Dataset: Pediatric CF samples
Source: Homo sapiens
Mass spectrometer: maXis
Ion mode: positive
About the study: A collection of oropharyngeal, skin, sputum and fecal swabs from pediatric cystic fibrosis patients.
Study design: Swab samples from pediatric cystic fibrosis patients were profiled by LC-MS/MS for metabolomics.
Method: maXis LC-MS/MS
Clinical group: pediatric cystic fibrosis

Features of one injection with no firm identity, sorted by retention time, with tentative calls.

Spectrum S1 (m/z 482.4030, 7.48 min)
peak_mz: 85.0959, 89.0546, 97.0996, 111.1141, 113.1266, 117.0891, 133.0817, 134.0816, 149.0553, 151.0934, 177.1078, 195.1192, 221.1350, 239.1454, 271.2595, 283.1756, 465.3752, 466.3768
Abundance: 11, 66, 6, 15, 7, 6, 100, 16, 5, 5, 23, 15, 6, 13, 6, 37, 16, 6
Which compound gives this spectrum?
The ion is C25H56NO7+. This scan alone may not settle the call. Much of the strong signal is not assigned to this ion.

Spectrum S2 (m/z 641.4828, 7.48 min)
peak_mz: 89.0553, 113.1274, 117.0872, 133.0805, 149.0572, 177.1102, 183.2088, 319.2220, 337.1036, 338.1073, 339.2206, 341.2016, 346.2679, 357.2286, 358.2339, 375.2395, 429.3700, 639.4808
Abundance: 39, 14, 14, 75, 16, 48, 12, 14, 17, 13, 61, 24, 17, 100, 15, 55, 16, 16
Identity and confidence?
Best ion formula, uncertain: C33H69O11+. This scan alone may not settle the call. Much of the strong signal is not assigned to this ion.

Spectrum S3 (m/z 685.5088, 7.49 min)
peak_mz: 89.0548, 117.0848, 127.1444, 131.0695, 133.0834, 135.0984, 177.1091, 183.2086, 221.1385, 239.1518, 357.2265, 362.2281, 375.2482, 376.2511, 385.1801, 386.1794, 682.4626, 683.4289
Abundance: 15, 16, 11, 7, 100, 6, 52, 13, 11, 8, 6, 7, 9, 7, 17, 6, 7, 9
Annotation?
Best ion formula, uncertain: C35H73O12+. Much of the strong signal is not assigned to this ion.

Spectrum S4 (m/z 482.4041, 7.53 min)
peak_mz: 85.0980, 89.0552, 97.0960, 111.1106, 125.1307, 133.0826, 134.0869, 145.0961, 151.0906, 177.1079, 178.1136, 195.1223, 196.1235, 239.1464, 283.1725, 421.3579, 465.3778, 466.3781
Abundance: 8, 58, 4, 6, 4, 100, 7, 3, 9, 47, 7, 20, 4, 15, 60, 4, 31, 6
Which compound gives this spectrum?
The ion is C25H56NO7+. This scan alone may not settle the call. Much of the strong signal is not assigned to this ion.

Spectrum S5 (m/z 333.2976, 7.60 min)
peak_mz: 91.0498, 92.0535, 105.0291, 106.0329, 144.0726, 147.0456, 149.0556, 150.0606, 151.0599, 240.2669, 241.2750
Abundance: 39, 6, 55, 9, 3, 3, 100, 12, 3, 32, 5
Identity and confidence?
Best ion formula, uncertain: C19H41O4+. This scan alone may not settle the call. Much of the strong signal is not assigned to this ion.

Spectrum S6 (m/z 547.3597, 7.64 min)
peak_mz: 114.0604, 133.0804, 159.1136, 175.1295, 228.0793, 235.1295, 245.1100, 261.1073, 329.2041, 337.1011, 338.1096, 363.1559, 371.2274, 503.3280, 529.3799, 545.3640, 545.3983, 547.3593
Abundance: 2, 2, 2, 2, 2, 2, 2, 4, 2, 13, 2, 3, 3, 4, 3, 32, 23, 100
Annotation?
Best ion formula, uncertain: C27H56KO8+. Another ion of the same compound would help confirm this.

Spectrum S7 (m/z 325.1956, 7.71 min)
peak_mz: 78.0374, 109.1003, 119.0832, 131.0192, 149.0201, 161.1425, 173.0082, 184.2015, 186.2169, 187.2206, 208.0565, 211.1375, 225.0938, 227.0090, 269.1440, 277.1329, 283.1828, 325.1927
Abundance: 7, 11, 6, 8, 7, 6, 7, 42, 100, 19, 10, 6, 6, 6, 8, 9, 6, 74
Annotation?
Fragments with one fitting formula: 109.1003 C8H13+. No formula scored well. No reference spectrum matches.

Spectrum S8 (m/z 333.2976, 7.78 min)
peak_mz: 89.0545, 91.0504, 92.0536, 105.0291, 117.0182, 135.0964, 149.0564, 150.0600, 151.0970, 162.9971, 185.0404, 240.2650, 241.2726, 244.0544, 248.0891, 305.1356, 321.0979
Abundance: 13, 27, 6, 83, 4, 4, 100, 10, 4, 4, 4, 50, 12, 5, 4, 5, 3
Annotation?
Best ion formula, uncertain: C19H41O4+. This scan alone may not settle the call. Much of the strong signal is not assigned to this ion.

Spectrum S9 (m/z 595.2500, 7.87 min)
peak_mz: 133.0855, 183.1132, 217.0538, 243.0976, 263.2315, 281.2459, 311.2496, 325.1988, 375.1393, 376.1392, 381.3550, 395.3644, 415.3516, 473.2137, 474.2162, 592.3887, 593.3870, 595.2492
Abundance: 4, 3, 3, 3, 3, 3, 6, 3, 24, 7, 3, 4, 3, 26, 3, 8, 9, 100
assignment: C6H13O3+, -, C5H13O9+, C13H16NaO3+, -, C18H33O2+, -, -, C18H24NaO7+, -, -, -, -, -, -, -, -, C31H40NaO10+ precursor
Best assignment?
Best ion formula, uncertain: C31H40NaO10+. (p = 0.81)

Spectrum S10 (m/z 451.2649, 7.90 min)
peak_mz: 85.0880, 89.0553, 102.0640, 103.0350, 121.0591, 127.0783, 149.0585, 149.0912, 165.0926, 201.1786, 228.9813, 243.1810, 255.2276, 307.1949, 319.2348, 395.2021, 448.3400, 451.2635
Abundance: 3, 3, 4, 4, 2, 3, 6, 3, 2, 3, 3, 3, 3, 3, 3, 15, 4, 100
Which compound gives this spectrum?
Neutral losses: C4H8 to 395.2021. Fragments with one fitting formula: 149.0912 C5H13N2O3+. No formula scored well. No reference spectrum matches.

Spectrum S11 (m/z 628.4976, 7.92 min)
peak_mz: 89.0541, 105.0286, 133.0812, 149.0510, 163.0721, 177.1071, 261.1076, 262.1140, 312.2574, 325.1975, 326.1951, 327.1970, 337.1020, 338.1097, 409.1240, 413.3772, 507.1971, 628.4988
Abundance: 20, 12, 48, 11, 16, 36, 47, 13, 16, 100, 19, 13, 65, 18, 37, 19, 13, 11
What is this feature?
Best ion formula, uncertain: C32H70NO10+. This spectrum alone may not be enough to confirm it. Much of the strong signal is not assigned to this ion.

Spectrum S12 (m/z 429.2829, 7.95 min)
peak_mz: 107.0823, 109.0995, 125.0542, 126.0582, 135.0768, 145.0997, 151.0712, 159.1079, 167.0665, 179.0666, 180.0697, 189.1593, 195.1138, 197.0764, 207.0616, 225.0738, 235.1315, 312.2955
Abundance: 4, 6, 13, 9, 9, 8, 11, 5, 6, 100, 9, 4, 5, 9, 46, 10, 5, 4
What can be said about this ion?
Best ion formula, uncertain: C23H41O7+. This scan alone may not settle the call. Much of the strong signal is not assigned to this ion.

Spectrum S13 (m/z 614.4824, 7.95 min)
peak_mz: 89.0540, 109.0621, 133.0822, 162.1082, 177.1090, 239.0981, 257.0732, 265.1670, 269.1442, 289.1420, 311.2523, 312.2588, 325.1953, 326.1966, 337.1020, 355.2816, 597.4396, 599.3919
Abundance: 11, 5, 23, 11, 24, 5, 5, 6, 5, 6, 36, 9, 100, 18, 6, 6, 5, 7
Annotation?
Best ion formula, uncertain: C31H68NO10+. This scan alone may not settle the call.

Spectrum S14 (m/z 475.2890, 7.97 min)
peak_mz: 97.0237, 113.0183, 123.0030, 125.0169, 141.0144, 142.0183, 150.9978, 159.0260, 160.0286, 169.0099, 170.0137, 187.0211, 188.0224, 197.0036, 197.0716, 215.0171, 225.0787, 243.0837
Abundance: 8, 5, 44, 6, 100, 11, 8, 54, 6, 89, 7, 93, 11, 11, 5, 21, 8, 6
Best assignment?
The ion is C24H43O9+. This scan alone may not settle the call. Much of the strong signal is not assigned to this ion.

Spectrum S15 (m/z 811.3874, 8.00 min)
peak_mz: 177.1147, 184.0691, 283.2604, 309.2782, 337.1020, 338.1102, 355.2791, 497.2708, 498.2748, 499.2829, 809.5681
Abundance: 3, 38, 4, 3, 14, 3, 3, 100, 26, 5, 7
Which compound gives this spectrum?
C42H60NaO14+; most likely C42H60O14 as [M+Na]+. No structure assigned. (p = 0.75)

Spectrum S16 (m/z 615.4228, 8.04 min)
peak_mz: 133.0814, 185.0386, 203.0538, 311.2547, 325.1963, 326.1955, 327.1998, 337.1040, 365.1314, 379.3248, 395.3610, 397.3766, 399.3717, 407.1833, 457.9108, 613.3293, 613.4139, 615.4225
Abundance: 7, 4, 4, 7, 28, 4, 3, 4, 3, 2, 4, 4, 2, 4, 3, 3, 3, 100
assignment: -, -, C8H11O6+, C17H36NaO3+, C16H30NaO5+, -, -, -, -, -, -, -, -, -, -, -, -, C35H60NaO7+ precursor
Identity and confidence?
Best ion formula, uncertain: C35H60NaO7+. Another ion of the same compound would help confirm this. (p = 0.63)

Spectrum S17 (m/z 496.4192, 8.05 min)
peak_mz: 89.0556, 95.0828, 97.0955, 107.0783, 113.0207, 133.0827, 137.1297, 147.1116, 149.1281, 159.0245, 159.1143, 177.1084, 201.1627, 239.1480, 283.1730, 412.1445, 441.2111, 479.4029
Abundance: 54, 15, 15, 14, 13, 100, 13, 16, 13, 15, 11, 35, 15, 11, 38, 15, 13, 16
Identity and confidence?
Best ion formula, uncertain: C26H58NO7+. Much of the strong signal is not assigned to this ion.

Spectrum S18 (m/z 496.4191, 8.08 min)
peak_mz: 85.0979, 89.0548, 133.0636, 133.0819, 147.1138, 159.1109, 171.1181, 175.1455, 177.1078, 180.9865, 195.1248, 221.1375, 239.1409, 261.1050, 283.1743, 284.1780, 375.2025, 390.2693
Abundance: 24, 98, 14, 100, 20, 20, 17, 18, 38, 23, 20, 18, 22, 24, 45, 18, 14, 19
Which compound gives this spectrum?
C26H58NO7+; most likely C26H54O7 as [M+NH4]+. No structure assigned. Much of the strong signal is not assigned to this ion.

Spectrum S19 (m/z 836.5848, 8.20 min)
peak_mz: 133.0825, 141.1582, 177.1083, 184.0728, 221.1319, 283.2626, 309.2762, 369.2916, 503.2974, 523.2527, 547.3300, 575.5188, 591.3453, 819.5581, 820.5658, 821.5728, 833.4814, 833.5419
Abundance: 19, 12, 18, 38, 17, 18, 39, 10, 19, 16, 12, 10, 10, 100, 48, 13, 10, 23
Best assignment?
Neutral losses: NH3 to 819.5581. No formula scored well. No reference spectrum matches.

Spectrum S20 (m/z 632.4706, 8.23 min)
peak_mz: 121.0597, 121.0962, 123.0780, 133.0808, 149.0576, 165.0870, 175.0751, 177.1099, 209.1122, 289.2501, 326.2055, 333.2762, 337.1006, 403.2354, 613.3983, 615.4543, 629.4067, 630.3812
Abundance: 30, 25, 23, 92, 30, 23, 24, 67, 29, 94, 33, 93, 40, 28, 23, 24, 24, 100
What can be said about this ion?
Fragments with one fitting formula: 121.0962 C4H13N2O2+. No formula scored well. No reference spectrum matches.

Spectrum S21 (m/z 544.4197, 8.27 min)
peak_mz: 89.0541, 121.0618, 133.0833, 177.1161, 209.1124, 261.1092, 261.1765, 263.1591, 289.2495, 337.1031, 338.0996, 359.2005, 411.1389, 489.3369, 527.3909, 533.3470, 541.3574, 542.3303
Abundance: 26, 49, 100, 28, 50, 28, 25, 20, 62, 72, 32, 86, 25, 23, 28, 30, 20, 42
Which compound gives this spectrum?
Best ion formula, uncertain: C30H58NO7+. Much of the strong signal is not assigned to this ion.

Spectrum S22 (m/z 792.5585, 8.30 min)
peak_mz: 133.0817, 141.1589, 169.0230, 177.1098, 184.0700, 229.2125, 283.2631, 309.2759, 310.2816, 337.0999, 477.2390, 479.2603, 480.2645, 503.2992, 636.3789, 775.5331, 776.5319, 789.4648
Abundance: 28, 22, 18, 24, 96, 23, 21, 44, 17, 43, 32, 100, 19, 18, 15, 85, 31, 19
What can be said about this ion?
Neutral losses: NH3 to 775.5331. Fragments with one fitting formula: 169.0230 C6H5N2O4+. No formula scored well. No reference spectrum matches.

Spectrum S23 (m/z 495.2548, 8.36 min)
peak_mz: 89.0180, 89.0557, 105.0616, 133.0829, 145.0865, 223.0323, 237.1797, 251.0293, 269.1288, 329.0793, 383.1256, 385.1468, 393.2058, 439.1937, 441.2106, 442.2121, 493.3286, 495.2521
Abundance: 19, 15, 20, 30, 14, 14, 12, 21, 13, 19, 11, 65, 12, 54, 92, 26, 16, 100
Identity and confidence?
Neutral losses: C4H8 to 439.1937. No formula scored well. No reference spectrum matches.

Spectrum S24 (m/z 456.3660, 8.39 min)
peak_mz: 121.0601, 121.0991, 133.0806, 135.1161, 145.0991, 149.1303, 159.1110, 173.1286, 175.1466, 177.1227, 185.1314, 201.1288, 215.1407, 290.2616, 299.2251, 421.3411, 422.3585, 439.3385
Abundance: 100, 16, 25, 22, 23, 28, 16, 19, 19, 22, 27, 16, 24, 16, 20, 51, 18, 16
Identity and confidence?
Neutral losses: NH3 to 439.3385. Fragments with one fitting formula: 135.1161 C10H15+. No formula scored well. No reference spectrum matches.

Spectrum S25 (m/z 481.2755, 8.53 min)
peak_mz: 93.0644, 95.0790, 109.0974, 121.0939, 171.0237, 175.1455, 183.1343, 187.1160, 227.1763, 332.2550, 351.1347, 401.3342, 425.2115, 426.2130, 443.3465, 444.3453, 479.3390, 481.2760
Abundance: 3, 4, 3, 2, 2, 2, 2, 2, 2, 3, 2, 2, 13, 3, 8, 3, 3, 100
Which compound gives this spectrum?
The ion is C24H42NaO8+. Another ion of the same compound would help confirm this.
